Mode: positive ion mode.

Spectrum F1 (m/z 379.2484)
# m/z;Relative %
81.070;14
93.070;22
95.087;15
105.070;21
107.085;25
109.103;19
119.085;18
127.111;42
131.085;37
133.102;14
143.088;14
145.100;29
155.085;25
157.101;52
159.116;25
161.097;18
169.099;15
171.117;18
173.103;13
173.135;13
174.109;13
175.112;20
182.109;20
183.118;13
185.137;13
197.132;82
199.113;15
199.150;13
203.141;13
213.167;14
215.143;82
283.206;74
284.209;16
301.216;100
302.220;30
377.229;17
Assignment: Ion C22H35O5+, likely [M+H]+ of C22H34O5; structure open. (p = 0.78). It comes off at 471 s.

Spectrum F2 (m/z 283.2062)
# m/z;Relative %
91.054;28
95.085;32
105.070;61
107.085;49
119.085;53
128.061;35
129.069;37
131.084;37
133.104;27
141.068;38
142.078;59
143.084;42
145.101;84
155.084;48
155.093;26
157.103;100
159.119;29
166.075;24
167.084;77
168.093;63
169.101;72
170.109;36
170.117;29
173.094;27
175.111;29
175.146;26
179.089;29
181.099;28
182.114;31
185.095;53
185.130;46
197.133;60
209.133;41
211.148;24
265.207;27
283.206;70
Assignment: Best ion formula, uncertain: C20H27O+. It comes off at 471 s.

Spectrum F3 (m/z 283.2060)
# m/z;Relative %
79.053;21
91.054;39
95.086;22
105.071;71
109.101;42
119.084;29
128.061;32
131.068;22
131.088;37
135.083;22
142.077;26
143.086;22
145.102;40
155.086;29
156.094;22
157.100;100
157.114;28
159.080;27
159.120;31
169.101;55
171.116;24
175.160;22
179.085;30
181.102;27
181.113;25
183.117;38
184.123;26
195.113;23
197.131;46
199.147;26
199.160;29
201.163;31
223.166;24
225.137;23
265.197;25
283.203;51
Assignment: Neutral losses: H2O to 265.197. Small ions: 169.101 C13H13+, 145.102 C11H13+, 109.101 C8H13+. It comes off at 472 s.

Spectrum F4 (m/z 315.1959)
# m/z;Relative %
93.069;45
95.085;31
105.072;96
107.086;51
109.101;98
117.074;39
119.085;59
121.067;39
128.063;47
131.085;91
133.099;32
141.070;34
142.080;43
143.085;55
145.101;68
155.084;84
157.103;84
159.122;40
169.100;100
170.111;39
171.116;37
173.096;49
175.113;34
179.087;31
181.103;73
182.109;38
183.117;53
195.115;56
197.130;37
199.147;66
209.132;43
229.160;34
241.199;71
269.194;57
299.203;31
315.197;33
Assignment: Ion formula C20H27O3+; adduct and structure open. It comes off at 472 s.

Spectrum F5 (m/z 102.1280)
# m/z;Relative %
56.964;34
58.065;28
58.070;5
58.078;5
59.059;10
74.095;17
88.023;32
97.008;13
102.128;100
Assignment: Ion formula C6H16N+; adduct and structure open. It comes off at 473 s.

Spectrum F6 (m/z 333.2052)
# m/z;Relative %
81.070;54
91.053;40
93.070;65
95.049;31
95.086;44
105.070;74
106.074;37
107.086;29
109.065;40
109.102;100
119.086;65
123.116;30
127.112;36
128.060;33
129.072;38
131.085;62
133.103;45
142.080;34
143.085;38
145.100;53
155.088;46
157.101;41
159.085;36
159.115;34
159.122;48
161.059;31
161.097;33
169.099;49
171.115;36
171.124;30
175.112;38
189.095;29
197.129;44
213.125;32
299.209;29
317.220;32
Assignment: Ion C20H29O4+, likely [M+H]+ of C20H28O4; structure open. It comes off at 474 s.

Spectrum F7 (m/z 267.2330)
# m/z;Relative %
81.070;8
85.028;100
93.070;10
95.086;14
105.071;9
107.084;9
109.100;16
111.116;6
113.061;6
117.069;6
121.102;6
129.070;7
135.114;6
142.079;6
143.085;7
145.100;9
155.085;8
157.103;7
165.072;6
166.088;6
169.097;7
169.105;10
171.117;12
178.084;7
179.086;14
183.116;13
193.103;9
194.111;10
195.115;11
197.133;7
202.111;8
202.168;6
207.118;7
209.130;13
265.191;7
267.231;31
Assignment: Ion formula C17H31O2+; adduct and structure open. This scan alone may not settle the call. (p = 0.91). It comes off at 475 s.
Ranked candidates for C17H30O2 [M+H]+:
  Hydroprene, CCOC(=O)C=C(C)C=CCC(C)CCCC(C)C (0.38)
  tridecyl but-3-ynoate, C#CCC(=O)OCCCCCCCCCCCCC (0.03)
  other (0.59)

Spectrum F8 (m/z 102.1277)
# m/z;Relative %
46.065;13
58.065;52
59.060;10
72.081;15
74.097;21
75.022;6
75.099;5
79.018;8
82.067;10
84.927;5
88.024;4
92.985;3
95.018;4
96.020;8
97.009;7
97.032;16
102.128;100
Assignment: Neutral losses: C2H4 to 74.097, C4H8 to 46.065. Tentatively Triethylamine, CCN(CC)CC (C6H15N, [M+H]+). This scan alone may not settle the call. (p = 0.63). It comes off at 475 s.
Ranked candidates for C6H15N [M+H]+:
  Triethylamine, CCN(CC)CC (0.63)
  other (0.37)

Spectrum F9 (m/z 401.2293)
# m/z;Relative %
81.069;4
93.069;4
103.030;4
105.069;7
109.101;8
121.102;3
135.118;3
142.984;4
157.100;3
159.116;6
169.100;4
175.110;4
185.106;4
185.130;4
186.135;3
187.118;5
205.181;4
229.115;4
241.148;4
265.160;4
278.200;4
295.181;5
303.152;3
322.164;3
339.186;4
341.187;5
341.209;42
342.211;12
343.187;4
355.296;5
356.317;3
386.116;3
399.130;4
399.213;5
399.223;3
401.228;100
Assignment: Neutral losses: C2H4O2 to 341.209. Ion C22H34NaO5+, likely [M+Na]+ of C22H34O5; structure open. It comes off at 480 s.

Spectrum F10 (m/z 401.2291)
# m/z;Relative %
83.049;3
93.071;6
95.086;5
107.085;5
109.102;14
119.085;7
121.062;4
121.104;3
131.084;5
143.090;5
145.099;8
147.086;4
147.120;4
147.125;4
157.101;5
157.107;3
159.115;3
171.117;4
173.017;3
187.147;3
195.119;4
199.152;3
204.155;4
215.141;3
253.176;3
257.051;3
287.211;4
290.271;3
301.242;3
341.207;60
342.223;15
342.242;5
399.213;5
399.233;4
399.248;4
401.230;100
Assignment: Neutral losses: C2H4O2 to 341.207. Ion C22H34NaO5+, likely [M+Na]+ of C22H34O5; structure open. (p = 0.71). It comes off at 481 s.

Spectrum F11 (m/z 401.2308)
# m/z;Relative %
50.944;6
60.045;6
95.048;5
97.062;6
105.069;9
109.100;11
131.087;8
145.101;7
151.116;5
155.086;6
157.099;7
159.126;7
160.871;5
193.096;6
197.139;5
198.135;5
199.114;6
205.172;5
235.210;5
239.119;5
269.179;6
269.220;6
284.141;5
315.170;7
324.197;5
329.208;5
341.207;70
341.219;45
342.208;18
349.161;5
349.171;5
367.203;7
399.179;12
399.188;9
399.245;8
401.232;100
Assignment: Ion formula C22H34NaO5+; adduct and structure open. This scan alone may not settle the call. It comes off at 482 s.

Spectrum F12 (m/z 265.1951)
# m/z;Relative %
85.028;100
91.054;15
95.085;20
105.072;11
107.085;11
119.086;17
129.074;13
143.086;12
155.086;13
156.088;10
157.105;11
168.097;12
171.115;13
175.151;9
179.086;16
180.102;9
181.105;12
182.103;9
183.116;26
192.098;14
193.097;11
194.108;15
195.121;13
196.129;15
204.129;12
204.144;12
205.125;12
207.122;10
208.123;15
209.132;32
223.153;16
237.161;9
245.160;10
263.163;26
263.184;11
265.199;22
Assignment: Neutral losses: C4H8 to 209.132. Ion formula C20H25+; adduct and structure open. Another ion of the same compound would help confirm this. Some main peaks are unassigned, so the spectrum may be mixed. It comes off at 482 s.

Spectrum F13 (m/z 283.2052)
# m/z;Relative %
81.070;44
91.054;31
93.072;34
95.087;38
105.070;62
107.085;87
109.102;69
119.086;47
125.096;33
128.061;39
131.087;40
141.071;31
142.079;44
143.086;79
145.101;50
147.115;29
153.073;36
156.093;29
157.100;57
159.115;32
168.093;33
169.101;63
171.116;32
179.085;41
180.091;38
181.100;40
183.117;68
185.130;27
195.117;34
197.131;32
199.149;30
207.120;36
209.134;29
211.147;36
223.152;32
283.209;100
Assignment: Small ions: 143.086 C11H11+, 109.102 C8H13+, 107.085 C8H11+. Tentative formulas, best first: C20H27O+ 0.80. It comes off at 483 s.

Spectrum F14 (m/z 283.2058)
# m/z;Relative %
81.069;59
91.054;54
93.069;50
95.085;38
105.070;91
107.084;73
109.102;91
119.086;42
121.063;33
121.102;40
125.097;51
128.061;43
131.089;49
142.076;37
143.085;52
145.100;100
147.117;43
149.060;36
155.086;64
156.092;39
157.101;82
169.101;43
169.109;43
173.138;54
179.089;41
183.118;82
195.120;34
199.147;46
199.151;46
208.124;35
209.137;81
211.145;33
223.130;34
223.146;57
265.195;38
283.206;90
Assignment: Neutral losses: H2O to 265.195. Ion formula C20H27O+; adduct and structure open. It comes off at 484 s.

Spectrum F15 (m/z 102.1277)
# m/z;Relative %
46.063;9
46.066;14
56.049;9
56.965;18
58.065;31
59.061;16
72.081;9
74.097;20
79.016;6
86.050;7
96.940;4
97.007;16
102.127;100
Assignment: Neutral losses: C2H4 to 74.097, C4H8 to 46.066. Tentatively Triethylamine, CCN(CC)CC (C6H15N, [M+H]+). It comes off at 485 s.

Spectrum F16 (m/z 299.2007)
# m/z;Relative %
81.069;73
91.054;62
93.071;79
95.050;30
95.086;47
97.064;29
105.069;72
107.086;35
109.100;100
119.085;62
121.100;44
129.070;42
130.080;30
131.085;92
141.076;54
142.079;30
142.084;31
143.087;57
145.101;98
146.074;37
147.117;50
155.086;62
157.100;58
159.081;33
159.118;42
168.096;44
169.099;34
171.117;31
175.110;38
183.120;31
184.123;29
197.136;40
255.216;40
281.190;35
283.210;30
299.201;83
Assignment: Neutral losses: H2O to 281.190. Ion formula C20H27O2+; adduct and structure open. (p = 0.99). It comes off at 486 s.

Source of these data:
Organism: Dictyotales
Mass spectrometer: UHPLC-ESI-MS qTof
Preparation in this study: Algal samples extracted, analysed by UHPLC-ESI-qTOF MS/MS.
Study: Dictyotales metabolomes and phylogeny project
